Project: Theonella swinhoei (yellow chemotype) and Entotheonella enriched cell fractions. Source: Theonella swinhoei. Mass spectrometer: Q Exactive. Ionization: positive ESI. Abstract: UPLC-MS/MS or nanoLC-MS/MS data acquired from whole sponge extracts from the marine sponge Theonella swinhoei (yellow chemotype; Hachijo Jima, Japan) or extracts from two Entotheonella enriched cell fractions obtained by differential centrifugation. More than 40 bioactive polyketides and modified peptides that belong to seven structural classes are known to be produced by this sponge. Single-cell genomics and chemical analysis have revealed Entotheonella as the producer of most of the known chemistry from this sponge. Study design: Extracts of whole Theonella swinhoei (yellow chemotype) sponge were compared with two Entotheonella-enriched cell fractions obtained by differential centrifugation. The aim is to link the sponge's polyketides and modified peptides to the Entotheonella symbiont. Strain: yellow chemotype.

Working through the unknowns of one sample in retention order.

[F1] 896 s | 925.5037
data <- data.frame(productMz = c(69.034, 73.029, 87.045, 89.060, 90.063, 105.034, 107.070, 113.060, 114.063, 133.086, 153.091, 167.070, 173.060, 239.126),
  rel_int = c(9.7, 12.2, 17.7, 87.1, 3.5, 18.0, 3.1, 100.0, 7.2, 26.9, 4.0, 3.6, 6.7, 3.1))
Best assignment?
Small ions: 89.060 C4H9O2+, 87.045 C4H7O2+, 73.029 C3H5O2+. Often a marker: 89.060 (polyethylene glycol unit); isomers are possible.

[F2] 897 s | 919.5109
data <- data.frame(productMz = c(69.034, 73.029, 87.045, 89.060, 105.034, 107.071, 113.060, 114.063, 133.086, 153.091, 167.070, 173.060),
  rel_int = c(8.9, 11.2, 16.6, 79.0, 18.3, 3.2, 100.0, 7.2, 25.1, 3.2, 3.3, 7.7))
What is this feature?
Small ions: 89.060 C4H9O2+, 87.045 C4H7O2+, 73.029 C3H5O2+. Often a marker: 89.060 (polyethylene glycol unit); isomers are possible.

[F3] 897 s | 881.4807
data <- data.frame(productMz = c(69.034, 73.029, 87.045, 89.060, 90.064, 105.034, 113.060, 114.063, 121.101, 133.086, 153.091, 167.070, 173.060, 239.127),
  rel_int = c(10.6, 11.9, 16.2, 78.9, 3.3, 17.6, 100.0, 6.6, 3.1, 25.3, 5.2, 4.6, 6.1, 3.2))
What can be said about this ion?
Small ions: 89.060 C4H9O2+, 87.045 C4H7O2+, 73.029 C3H5O2+. Often a marker: 89.060 (polyethylene glycol unit); isomers are possible.

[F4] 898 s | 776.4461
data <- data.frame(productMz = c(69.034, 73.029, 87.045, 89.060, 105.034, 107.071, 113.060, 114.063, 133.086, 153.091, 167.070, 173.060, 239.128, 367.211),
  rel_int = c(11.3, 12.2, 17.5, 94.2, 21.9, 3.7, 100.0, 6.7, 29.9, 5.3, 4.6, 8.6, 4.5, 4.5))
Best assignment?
Small ions: 89.060 C4H9O2+, 87.045 C4H7O2+, 73.029 C3H5O2+. Often a marker: 89.060 (polyethylene glycol unit); isomers are possible.

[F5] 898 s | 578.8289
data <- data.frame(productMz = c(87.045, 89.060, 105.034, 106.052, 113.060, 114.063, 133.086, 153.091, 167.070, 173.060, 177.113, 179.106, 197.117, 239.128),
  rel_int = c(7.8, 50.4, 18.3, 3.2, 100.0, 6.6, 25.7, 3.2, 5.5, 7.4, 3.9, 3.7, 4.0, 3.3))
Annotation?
Small ions: 89.060 C4H9O2+, 87.045 C4H7O2+. Often a marker: 89.060 (polyethylene glycol unit); isomers are possible.

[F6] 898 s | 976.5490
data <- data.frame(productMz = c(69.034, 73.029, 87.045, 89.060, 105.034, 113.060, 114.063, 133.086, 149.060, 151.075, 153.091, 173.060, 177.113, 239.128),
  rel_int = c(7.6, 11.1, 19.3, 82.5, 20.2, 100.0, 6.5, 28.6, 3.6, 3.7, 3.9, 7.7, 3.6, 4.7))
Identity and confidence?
Small ions: 89.060 C4H9O2+, 87.045 C4H7O2+, 73.029 C3H5O2+. Often a marker: 89.060 (polyethylene glycol unit); isomers are possible.

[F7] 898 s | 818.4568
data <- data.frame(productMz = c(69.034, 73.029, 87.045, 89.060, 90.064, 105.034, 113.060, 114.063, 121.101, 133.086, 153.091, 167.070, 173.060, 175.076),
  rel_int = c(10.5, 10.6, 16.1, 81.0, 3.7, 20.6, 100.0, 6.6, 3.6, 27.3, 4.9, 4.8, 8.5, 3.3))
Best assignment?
Small ions: 89.060 C4H9O2+, 87.045 C4H7O2+, 73.029 C3H5O2+. Often a marker: 89.060 (polyethylene glycol unit); isomers are possible.

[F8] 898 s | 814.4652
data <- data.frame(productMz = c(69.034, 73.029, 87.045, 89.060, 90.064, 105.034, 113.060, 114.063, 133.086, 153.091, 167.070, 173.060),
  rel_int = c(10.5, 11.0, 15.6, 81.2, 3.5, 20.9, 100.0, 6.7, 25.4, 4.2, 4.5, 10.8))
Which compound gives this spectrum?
Small ions: 89.060 C4H9O2+, 87.045 C4H7O2+, 73.029 C3H5O2+. Often a marker: 89.060 (polyethylene glycol unit); isomers are possible.
